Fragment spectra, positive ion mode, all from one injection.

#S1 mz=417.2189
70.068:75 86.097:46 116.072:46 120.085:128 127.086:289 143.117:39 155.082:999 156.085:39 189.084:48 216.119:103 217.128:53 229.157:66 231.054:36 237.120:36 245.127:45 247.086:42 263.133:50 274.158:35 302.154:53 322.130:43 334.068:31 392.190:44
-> C21H29N4O5+; most likely C21H28N4O5 as [M+H]+. No structure assigned. A better scan would help confirm this. (p = 0.75). Eluted at 142 s.
Chance of each structure for C21H28N4O5 [M+H]+: NCC(=O)N1CCCC1C(=O)NC(Cc1ccccc1)C(=O)N1CCCC1C(=O)O (in silico) 0.10 | none of these 0.90
Peak formulas, by exact mass: m/z 86.097 C5H12N+ | m/z 116.072 C5H10NO2+ | m/z 127.086 C6H11N2O+ | m/z 155.082 C7H11N2O2+ | m/z 217.128 C8H17N4O3+ | m/z 263.133 C9H19N4O5+

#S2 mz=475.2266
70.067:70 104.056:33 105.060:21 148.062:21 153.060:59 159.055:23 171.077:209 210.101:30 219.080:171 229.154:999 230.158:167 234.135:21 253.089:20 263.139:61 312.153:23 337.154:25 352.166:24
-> C20H35N4O7S+; most likely C20H34N4O7S as [M+H]+. No structure assigned. A better scan would help confirm this. (p = 0.79). Eluted at 142 s.
Peak formulas, by exact mass: m/z 70.067 C4H8N+ | m/z 153.060 C5H13O3S+ | m/z 171.077 C7H11N2O3+ | m/z 229.154 C11H21N2O3+

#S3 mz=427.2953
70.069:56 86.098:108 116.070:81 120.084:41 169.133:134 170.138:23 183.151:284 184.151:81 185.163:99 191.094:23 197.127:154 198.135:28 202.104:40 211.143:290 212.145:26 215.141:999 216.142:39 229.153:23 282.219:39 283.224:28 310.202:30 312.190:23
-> C21H39N4O5+; most likely C21H38N4O5 as [M+H]+. No structure assigned. A better scan would help confirm this. (p = 0.88). Eluted at 143 s.
Chance of each structure for C21H38N4O5 [M+H]+: CC(C)CC(NC(=O)C(N)C(C)C)C(=O)N1CCCC1C(=O)NC(C(=O)O)C(C)C 0.16 | CCC(C)C(NC(=O)C(N)C(C)C)C(=O)N1CCCC1C(=O)NC(C(=O)O)C(C)C (in silico) 0.07 | none of these 0.77
Peak formulas, by exact mass: m/z 86.098 C5H12N+ | m/z 116.070 C5H10NO2+ | m/z 169.133 C9H17N2O+ | m/z 183.151 C10H19N2O+ | m/z 185.163 C10H21N2O+ | m/z 197.127 C10H17N2O2+ | m/z 211.143 C11H19N2O2+

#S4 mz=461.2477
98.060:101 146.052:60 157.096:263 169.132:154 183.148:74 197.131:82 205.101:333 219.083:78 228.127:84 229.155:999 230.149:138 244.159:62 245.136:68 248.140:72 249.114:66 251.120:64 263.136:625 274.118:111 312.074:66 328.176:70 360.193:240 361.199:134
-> C20H37N4O6S+; most likely C20H36N4O6S as [M+H]+. No structure assigned. A better scan would help confirm this. (p = 0.79). Eluted at 143 s.
Chance of each structure for C20H36N4O6S [M+H]+: CCC(C)C(NC(=O)C1CCCN1C(=O)C(CCSC)NC(=O)C(N)C(C)O)C(=O)O (in silico) 0.08 | CSCCC(NC(=O)C(N)C(C)O)C(=O)N1CCCC1C(=O)NC(CC(C)C)C(=O)O (in silico) 0.04 | none of these 0.88
Peak formulas, by exact mass: m/z 98.060 C5H8NO+ | m/z 157.096 C7H13N2O2+ | m/z 169.132 C9H17N2O+ | m/z 183.148 C10H19N2O+ | m/z 229.155 C11H21N2O3+ | m/z 230.149 C10H20N3O3+ | m/z 263.136 C9H19N4O5+

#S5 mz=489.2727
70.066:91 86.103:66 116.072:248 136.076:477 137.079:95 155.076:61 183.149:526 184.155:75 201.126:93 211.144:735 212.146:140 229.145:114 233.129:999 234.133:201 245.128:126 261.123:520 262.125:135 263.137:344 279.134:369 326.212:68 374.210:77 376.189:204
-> C25H37N4O6+; most likely C25H36N4O6 as [M+H]+. No structure assigned. A better scan would help confirm this. (p = 0.77). Eluted at 144 s.
Chance of each structure for C25H36N4O6 [M+H]+: CC(C)CC(N)C(=O)N1CCCC1C(=O)NC(Cc1ccc(O)cc1)C(=O)N1CCCC1C(=O)O 0.24 | CCC(C)C(N)C(=O)N1CCCC1C(=O)NC(Cc1ccc(O)cc1)C(=O)N1CCCC1C(=O)O (in silico) 0.04 | none of these 0.72
Peak formulas, by exact mass: m/z 70.066 C4H8N+ | m/z 116.072 C5H10NO2+ | m/z 136.076 C8H10NO+ | m/z 183.149 C10H19N2O+ | m/z 211.144 C11H19N2O2+ | m/z 233.129 C13H17N2O2+ | m/z 245.128 C14H17N2O2+ | m/z 261.123 C14H17N2O3+ | m/z 279.134 C14H19N2O4+ | m/z 326.212 C21H28NO2+

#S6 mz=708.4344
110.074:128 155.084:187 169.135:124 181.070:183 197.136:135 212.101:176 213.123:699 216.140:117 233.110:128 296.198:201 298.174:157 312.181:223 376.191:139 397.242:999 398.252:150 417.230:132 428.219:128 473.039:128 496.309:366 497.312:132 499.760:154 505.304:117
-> Tentative composition C34H58N7O9+. A better scan would help confirm this. (p = 0.71). Eluted at 144 s.
Chance of each structure for C34H57N7O9 [M+H]+: CC(C)C(NC(=O)C(NC(=O)C1CCCN1C(=O)C(N)C(C)O)C(C)C)C(=O)NC(C(=O)N1CCCC1C(=O)N1CCCC1C(=O)O)C(C)C 0.24 | none of these 0.76
Peak formulas, by exact mass: m/z 155.084 C12H11+ | m/z 169.135 C9H17N2O+ | m/z 213.123 C10H17N2O3+ | m/z 216.140 C14H18NO+ | m/z 233.110 C9H17N2O5+

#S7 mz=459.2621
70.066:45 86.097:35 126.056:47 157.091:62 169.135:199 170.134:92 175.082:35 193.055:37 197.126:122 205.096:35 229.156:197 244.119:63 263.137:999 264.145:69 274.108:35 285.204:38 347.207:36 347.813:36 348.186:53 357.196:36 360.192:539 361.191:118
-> Tentative composition C24H35N4O5+. A better scan would help confirm this. (p = 0.74). Eluted at 146 s.
Peak formulas, by exact mass: m/z 70.066 C4H8N+ | m/z 126.056 C6H8NO2+ | m/z 169.135 C9H17N2O+ | m/z 229.156 C11H21N2O3+ | m/z 244.119 C11H18NO5+ | m/z 360.192 C19H26N3O4+ (loss of C5H9NO)

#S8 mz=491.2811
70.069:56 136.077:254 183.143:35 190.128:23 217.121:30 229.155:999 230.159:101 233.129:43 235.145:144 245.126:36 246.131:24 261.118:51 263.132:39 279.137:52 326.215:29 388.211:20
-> C25H39N4O6+; most likely C25H38N4O6 as [M+H]+. No structure assigned. (p = 0.84). Eluted at 148 s.
Chance of each structure for C25H38N4O6 [M+H]+: tyrosyl-l-valyl-l-prolyl-l-leucine, CC(C)CC(NC(=O)C1CCCN1C(=O)C(NC(=O)C(N)Cc1ccc(O)cc1)C(C)C)C(=O)O 0.16 | CCC(C)C(NC(=O)C1CCCN1C(=O)C(NC(=O)C(N)Cc1ccc(O)cc1)C(C)C)C(=O)O (in silico) 0.04 | none of these 0.80
Peak formulas, by exact mass: m/z 136.077 C8H10NO+ | m/z 229.155 C11H21N2O3+ | m/z 233.129 C13H17N2O2+ | m/z 235.145 C13H19N2O2+ | m/z 261.118 C9H17N4O5+ | m/z 279.137 C14H19N2O4+

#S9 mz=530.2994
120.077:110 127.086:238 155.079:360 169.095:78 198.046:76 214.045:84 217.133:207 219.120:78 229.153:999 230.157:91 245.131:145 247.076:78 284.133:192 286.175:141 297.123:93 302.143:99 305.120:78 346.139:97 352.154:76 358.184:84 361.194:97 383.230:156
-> Tentatively CCC(C)C(NC(=O)C1CCCN1C(=O)CNC(=O)C1CCCN1C(=O)C(N)Cc1ccccc1)C(=O)O or a related isomer (C27H39N5O6, [M+H]+). A better scan would help confirm this. (p = 0.52). Eluted at 150 s.
Chance of each structure for C27H39N5O6 [M+H]+: CCC(C)C(NC(=O)C1CCCN1C(=O)CNC(=O)C1CCCN1C(=O)C(N)Cc1ccccc1)C(=O)O 0.33 | CC(C)CC(NC(=O)C1CCCN1C(=O)CNC(=O)C1CCCN1C(=O)C(N)Cc1ccccc1)C(=O)O (in silico) 0.07 | CCC(C)C(NC(=O)C1CCCN1C(=O)C(Cc1ccccc1)NC(=O)C1CCCN1C(=O)CN)C(=O)O 0.03 | none of these 0.57
Peak formulas, by exact mass: m/z 120.077 C3H10N3O2+ | m/z 127.086 C6H11N2O+ | m/z 214.045 C7H8N3O5+ | m/z 217.133 C13H17N2O+ | m/z 229.153 C11H21N2O3+ | m/z 247.076 C17H11O2+ | m/z 284.133 C11H18N5O4+ | m/z 297.123 C17H17N2O3+ | m/z 302.143 C11H20N5O5+ | m/z 346.139 C17H20N3O5+

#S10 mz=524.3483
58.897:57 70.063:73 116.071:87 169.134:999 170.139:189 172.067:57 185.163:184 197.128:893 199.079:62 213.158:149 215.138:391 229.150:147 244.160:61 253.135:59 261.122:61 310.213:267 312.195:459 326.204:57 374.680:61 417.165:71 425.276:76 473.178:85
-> C26H46N5O6+; most likely C26H45N5O6 as [M+H]+. No structure assigned. Likely class: Polypeptides. A better scan would help confirm this. (p = 0.84). Eluted at 154 s.
Chance of each structure for C26H45N5O6 [M+H]+: CC(C)CC(NC(=O)C(N)C(C)C)C(=O)N1CCCC1C(=O)NC(C(=O)N1CCCC1C(=O)O)C(C)C 0.48 | CCC(C)C(NC(=O)C(N)C(C)C)C(=O)N1CCCC1C(=O)NC(C(=O)N1CCCC1C(=O)O)C(C)C (in silico) 0.03 | none of these 0.49
Peak formulas, by exact mass: m/z 116.071 C5H10NO2+ | m/z 169.134 C9H17N2O+ | m/z 197.128 C10H17N2O2+ | m/z 253.135 C16H17N2O+ | m/z 310.213 C16H28N3O3+ | m/z 425.276 C21H37N4O5+ (loss of C5H9NO)

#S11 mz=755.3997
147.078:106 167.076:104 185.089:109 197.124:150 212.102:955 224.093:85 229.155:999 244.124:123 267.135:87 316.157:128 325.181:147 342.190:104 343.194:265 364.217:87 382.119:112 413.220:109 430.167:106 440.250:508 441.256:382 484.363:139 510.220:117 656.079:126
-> Tentative composition C33H55N8O12+. A better scan would help confirm this. (p = 0.70). Eluted at 154 s.
Peak formulas, by exact mass: m/z 212.102 C9H14N3O3+ | m/z 229.155 C11H21N2O3+ | m/z 244.124 C5H18N5O6+

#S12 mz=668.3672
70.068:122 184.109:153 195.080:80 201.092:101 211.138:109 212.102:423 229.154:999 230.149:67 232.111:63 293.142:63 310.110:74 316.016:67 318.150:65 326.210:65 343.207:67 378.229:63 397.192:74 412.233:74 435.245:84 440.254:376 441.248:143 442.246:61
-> C30H50N7O10+; most likely C30H49N7O10 as [M+H]+. No structure assigned. A better scan would help confirm this. (p = 0.88). Eluted at 154 s.
Peak formulas, by exact mass: m/z 195.080 C14H11O+ | m/z 212.102 C9H14N3O3+ | m/z 229.154 C11H21N2O3+ | m/z 230.149 C10H20N3O3+ | m/z 232.111 C17H14N+ | m/z 378.229 C21H32NO5+

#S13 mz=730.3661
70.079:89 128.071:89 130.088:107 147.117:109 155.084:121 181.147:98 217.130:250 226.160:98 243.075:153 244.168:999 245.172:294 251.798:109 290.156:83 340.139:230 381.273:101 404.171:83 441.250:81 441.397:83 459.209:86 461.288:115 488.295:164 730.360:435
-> C35H52N7O8S+; most likely C35H51N7O8S as [M+H]+. No structure assigned. A better scan would help confirm this. (p = 0.92). Eluted at 158 s.
Chance of each structure for C35H51N7O8S [M+H]+: CSCCC(NC(=O)C1CCC(=O)N1)C(=O)N1CCCC1C(=O)NC(Cc1ccccc1)C(=O)N1CCCC1C(=O)NC(CCCCN)C(=O)O (in silico) 0.20 | none of these 0.80
Peak formulas, by exact mass: m/z 128.071 C6H10NO2+ | m/z 130.088 C6H12NO2+ | m/z 147.117 C11H15+ | m/z 155.084 C12H11+ | m/z 217.130 C8H17N4O3+ | m/z 730.360 precursor

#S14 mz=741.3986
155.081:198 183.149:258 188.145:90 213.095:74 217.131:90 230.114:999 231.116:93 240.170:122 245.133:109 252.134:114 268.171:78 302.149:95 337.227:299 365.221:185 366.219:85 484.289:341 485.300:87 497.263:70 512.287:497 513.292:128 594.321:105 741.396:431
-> Tentatively CCC(C)C(NC(=O)C1CCCN1C(=O)CNC(=O)C1CCCN1C(=O)C(N)Cc1ccccc1)C(=O)N1CCCC1C(=O)NC(CC(N)=O)C(=O)O or a related isomer (C36H52N8O9, [M+H]+). (p = 0.63). Eluted at 159 s.
Chance of each structure for C36H52N8O9 [M+H]+: CCC(C)C(NC(=O)C1CCCN1C(=O)CNC(=O)C1CCCN1C(=O)C(N)Cc1ccccc1)C(=O)N1CCCC1C(=O)NC(CC(N)=O)C(=O)O 0.63 | CC(C)CC(NC(=O)C1CCCN1C(=O)CNC(=O)C1CCCN1C(=O)C(N)Cc1ccccc1)C(=O)N1CCCC1C(=O)NC(CC(N)=O)C(=O)O (in silico) 0.03 | none of these 0.34
Peak formulas, by exact mass: m/z 155.081 C7H11N2O2+ | m/z 183.149 C10H19N2O+ | m/z 188.145 C13H18N+ | m/z 217.131 C8H17N4O3+ | m/z 240.170 C12H22N3O2+ | m/z 252.134 C12H18N3O3+ | m/z 741.396 precursor

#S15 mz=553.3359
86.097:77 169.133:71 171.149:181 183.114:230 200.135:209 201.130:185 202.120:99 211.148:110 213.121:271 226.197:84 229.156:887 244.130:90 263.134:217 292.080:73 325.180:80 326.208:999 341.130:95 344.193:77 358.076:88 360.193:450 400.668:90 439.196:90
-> Tentatively CCC(C)C(NC(=O)C(N)CC(N)=O)C(=O)N1CCCC1C(=O)N1CCCC1C(=O)NC(CC(C)C)C(=O)O or a related isomer (C26H44N6O7, [M+H]+). Likely class: Polypeptides. A better scan would help confirm this. (p = 0.52). Eluted at 162 s.
Chance of each structure for C26H44N6O7 [M+H]+: CCC(C)C(NC(=O)C(N)CC(N)=O)C(=O)N1CCCC1C(=O)N1CCCC1C(=O)NC(CC(C)C)C(=O)O 0.28 | CCC(C)C(NC(=O)C1CCCN1C(=O)C1CCCN1C(=O)C(NC(=O)C(N)CC(N)=O)C(C)CC)C(=O)O (in silico) 0.08 | none of these 0.64
Peak formulas, by exact mass: m/z 86.097 C5H12N+ | m/z 169.133 C9H17N2O+ | m/z 171.149 C9H19N2O+ | m/z 183.114 C9H15N2O2+ | m/z 201.130 C14H17O+ | m/z 211.148 C16H19+ | m/z 229.156 C11H21N2O3+ | m/z 244.130 C10H18N3O4+ | m/z 263.134 C9H19N4O5+ | m/z 325.180 C10H25N6O6+ | m/z 439.196 C18H27N6O7+

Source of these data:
Species: Pseudomonas aeruginosa
Acquired on: microTOF LC
Preparation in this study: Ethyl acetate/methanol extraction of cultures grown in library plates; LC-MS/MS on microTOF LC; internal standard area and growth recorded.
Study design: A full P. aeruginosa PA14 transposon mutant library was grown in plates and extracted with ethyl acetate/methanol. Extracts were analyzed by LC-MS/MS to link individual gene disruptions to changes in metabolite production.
Strain: PA14
Genotype: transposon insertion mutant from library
Extract: ethyl acetate/methanol
Data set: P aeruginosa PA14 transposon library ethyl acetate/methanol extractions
